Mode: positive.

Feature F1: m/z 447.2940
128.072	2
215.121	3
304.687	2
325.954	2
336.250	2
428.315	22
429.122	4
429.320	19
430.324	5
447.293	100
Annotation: Ion formula probably C21H44NaO8+. This ion alone may not settle the call. Retention 4.2 min.

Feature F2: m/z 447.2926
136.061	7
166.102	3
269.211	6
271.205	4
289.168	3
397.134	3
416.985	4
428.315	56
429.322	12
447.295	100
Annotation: Ion formula probably C21H44NaO8+. This ion alone may not settle the call. Retention 4.2 min.

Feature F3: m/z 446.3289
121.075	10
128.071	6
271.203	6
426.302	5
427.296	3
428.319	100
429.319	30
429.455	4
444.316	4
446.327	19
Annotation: Losses from the precursor: H2O to 428.319. Ion formula C27H44NO4+; adduct and structure open. A better scan would help confirm this. Retention 4.3 min.

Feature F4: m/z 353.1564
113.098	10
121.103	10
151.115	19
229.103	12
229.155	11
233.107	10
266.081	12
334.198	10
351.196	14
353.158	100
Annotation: Ion formula probably C16H26NaO7+. A better scan would help confirm this. Retention 4.4 min.

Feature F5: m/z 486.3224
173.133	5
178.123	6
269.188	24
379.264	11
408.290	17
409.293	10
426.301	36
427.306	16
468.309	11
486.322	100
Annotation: Losses from the precursor: C2H4O2 to 426.301. Assigned ions: 468.309 C29H42NO4+, 426.301 C27H40NO3+, 409.293 C24H41O5+, 408.290 C27H38NO2+, 379.264 C26H35O2+, 269.188 C19H25O+. Ion C29H44NO5+, likely [M+H]+ of C29H43NO5; structure open. Retention 4.4 min.

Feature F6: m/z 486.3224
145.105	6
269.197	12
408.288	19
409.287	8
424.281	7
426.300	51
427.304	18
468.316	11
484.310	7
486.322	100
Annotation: Losses from the precursor: C2H4O2 to 426.300. Ion formula probably C29H44NO5+. Retention 4.3 min.
Candidates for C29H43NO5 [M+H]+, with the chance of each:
  CC(=O)OC12CCC3C4CC=C5CC(O)CCC5(C)C4C(=O)C3C1(C)N1CC(C)CC(O)C1C2C 15%
  not listed 85%

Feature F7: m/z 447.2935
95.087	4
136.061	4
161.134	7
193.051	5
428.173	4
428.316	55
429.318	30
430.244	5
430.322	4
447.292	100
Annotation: Ion formula probably C21H44NaO8+. This ion alone may not settle the call. Retention 4.2 min.

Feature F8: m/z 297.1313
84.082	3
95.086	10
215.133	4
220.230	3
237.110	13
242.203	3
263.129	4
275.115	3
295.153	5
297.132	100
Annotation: Losses from the precursor: C2H4O2 to 237.110. No formula scored well. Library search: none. Retention 4.4 min.

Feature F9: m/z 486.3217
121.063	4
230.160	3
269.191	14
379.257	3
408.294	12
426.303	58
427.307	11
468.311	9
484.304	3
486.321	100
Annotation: Losses from the precursor: H2O to 468.311. Ion formula probably C29H44NO5+. A better scan would help confirm this. Retention 4.4 min.

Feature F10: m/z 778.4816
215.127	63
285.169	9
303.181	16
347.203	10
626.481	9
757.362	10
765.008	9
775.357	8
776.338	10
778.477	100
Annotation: Ion formula C35H72NO17+; adduct and structure open. A better scan would help confirm this. Retention 4.2 min.

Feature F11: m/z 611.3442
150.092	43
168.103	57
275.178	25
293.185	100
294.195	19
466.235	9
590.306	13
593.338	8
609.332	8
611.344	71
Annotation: Ion formula probably C33H47N4O7+. A better scan would help confirm this. Retention 4.4 min.

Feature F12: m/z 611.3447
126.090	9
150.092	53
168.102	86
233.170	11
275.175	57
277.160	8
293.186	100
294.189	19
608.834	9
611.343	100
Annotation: Ion C33H47N4O7+, likely [M+H]+ of C33H46N4O7; structure open. A better scan would help confirm this. Retention 4.4 min.

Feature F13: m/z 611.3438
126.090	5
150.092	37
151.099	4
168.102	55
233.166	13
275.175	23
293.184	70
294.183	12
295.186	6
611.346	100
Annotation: Ion C33H47N4O7+, likely [M+H]+ of C33H46N4O7; structure open. A better scan would help confirm this. Retention 4.4 min.

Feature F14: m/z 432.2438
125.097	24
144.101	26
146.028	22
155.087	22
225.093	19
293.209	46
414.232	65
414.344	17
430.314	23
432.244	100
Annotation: Losses from the precursor: H2O to 414.232. No formula scored well. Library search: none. Retention 4.3 min.

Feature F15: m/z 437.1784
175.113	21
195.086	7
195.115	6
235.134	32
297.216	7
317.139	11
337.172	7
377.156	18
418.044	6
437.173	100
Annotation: Losses from the precursor: C2H4O2 to 377.156. No formula scored well. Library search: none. Retention 4.4 min.

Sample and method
Species: Homo sapiens
MS platform: maXis impact HD
Method: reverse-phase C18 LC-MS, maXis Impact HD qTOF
Material: stool (fecal swab)
Extract: 90% ethanol-water
Title: American Gut Phase 1 - Metabolomics
Repository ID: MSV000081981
